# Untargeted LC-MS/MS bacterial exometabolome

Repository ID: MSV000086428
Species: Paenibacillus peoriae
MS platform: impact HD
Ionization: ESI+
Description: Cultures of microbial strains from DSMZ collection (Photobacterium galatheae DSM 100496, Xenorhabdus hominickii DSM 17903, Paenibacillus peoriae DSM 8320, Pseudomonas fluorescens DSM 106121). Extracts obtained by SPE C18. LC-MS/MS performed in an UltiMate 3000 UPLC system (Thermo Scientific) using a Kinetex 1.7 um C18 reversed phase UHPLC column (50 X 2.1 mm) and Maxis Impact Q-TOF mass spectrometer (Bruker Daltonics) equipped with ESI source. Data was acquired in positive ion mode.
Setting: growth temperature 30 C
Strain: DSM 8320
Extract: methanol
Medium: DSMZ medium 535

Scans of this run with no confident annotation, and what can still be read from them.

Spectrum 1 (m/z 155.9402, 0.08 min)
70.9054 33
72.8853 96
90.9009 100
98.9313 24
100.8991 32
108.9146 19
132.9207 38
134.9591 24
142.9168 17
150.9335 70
Likely inorganic or metal-containing ion. Confidence 0.80.

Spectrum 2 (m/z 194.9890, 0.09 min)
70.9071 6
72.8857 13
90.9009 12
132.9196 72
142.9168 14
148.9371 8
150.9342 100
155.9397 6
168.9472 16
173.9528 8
Likely inorganic or metal-containing ion. Confidence 0.80.

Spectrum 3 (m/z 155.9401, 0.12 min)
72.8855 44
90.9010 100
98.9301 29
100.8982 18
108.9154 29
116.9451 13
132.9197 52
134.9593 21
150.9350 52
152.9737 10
Likely inorganic or metal-containing ion. Confidence 0.80.

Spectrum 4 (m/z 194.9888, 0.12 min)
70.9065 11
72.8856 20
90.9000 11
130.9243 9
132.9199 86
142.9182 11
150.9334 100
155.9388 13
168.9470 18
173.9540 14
Likely inorganic or metal-containing ion. Confidence 0.80.

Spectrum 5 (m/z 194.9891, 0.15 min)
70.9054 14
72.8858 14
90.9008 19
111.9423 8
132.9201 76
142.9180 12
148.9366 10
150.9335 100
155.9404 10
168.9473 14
Likely inorganic or metal-containing ion. Confidence 0.80.

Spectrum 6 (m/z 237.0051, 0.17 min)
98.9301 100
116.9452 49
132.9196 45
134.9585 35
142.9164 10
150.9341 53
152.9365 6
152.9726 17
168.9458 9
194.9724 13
Likely inorganic or metal-containing ion. Confidence 0.80.

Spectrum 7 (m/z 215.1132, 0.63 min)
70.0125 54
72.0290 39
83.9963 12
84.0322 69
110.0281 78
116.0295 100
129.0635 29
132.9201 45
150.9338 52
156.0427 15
Likely inorganic or metal-containing ion. A better scan would help confirm this. Confidence 0.78.

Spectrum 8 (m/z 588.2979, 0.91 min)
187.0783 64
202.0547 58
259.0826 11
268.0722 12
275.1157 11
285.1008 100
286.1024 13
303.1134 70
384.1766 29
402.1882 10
Candidate ion formulas, none certain: C30H47NNaO7S+ 0.10.

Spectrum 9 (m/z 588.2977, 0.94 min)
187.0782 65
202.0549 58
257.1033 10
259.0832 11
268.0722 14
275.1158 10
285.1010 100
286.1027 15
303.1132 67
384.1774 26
Candidate ion formulas, none certain: C30H47NNaO7S+ 0.10.

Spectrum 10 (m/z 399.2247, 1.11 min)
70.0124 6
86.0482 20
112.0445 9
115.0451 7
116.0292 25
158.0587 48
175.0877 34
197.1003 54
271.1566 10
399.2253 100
Not annotated.

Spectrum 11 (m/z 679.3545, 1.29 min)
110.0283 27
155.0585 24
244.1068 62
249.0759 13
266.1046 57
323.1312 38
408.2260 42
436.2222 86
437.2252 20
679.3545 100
Not annotated.

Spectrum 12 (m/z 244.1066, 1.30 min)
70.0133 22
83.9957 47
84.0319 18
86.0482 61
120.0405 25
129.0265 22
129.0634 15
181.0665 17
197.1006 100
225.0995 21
No annotation.

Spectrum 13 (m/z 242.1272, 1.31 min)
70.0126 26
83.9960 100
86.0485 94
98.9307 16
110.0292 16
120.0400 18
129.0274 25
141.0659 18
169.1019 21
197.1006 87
No annotation.

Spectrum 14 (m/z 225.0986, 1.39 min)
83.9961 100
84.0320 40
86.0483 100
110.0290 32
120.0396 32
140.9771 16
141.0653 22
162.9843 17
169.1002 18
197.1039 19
Losses from the precursor: CO to 197.1039. Candidate ion formulas, none certain: C9H13N4O3+ 0.62. If right, neutral C9H12N4O3, [M+H]+. Under C9H13N4O3+: assigned ions: 197.1039 C8H13N4O2+, 141.0653 C6H9N2O2+.

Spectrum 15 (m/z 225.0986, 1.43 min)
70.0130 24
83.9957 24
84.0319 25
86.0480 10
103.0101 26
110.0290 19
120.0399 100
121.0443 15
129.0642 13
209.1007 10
Candidate ion formulas, none certain: C9H13N4O3+ 0.19.

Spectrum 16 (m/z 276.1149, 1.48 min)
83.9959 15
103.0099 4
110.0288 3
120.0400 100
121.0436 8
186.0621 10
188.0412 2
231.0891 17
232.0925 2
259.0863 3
Unassigned.

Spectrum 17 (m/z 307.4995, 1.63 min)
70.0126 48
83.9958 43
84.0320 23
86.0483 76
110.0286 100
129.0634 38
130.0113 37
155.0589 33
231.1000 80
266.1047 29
Unassigned.

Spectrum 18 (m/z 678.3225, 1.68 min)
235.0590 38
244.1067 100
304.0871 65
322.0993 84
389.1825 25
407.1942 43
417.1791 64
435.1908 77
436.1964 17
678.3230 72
Candidate ion formulas, none certain: C37H48N3O7S+ 0.08.

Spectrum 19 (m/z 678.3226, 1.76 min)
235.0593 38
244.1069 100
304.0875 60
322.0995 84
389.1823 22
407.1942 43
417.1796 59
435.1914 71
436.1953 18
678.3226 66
Candidate ion formulas, none certain: C37H48N3O7S+ 0.08.

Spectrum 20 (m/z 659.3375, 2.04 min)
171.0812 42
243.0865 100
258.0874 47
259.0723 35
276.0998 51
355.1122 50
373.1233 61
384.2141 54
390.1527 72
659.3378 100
Candidate ion formulas, none certain: C31H51N2O13+ 0.15.

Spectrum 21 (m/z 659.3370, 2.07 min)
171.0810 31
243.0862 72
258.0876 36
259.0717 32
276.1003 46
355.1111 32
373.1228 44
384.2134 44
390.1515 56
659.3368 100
Candidate ion formulas, none certain: C31H51N2O13+ 0.34.

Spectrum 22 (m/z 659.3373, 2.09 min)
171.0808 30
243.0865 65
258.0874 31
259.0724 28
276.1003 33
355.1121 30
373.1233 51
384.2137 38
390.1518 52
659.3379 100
Candidate ion formulas, none certain: C31H51N2O13+ 0.33.

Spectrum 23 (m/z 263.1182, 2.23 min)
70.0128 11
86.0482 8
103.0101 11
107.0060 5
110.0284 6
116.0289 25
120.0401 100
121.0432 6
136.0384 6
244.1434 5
Candidate ion formulas, none certain: C9H19N4O3S+ 0.14.

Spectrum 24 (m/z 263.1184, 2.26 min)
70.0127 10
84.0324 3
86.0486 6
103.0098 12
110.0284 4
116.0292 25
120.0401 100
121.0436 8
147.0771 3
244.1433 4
Candidate ion formulas, none certain: C9H19N4O3S+ 0.19.

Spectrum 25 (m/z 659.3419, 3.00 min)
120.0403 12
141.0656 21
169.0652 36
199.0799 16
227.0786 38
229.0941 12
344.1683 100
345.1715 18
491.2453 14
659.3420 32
Candidate ion formulas, none certain: C31H51N2O13+ 0.58. Under C31H51N2O13+: fragment formulas: 344.1683 C16H26NO7+, 199.0799 C6H15O7+, 169.0652 C12H9O+, 141.0656 C6H9N2O2+.

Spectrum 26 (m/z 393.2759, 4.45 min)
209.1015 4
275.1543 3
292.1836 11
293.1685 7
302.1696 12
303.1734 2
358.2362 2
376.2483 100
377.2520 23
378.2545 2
Losses from the precursor: NH3 to 376.2483. Candidate ion formulas, none certain: C22H37N2O4+ 0.77.

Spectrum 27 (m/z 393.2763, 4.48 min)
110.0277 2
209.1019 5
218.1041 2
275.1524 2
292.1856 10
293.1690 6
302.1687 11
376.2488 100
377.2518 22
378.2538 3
Losses from the precursor: NH3 to 376.2488. Candidate ion formulas, none certain: C20H38N2NaO4+ 0.96. If right, neutral C20H38N2O4, [M+Na]+.

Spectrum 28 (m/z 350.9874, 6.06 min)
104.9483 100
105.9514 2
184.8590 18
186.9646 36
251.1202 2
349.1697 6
Likely inorganic or metal-containing ion. Confidence 0.80.

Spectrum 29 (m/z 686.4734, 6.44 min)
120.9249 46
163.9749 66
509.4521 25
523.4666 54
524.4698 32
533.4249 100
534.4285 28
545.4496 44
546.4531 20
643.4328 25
Ion formula probably C35H70NNaO8P+. Confidence 0.54.
Annotated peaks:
  m/z 163.9749 C3H3NO5P+
  m/z 524.4698 C32H62NO4+
  m/z 643.4328 C33H65NaO8P+ loss of C2H5N

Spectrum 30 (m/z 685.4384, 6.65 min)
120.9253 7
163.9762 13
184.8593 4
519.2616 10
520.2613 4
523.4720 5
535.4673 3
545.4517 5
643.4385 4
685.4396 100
Ion formula probably C42H63NaO4P+. Another ion of the same compound would help confirm this.

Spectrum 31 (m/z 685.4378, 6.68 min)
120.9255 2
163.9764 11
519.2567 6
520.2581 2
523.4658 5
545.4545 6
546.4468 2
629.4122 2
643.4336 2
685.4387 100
Composition C42H63NaO4P+; not identified further. Another ion of the same compound would help confirm this.

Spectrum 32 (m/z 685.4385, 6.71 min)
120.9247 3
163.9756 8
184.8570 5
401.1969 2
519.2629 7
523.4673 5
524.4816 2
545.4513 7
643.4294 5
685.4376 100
Ion formula probably C42H63NaO4P+. Another ion of the same compound would help confirm this.

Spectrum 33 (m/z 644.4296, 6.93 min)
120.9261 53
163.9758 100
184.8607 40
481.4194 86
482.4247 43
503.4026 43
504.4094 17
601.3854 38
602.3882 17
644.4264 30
Composition C32H64NNaO8P+; not identified further. Likely class: Glycerophospholipids. Confidence 0.90.
Annotated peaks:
  m/z 601.3854 C30H59NaO8P+ loss of C2H5N
  m/z 644.4264 precursor

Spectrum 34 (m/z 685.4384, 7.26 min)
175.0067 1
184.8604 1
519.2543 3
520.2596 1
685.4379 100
Ion formula probably C42H63NaO4P+. Another ion of the same compound would help confirm this.
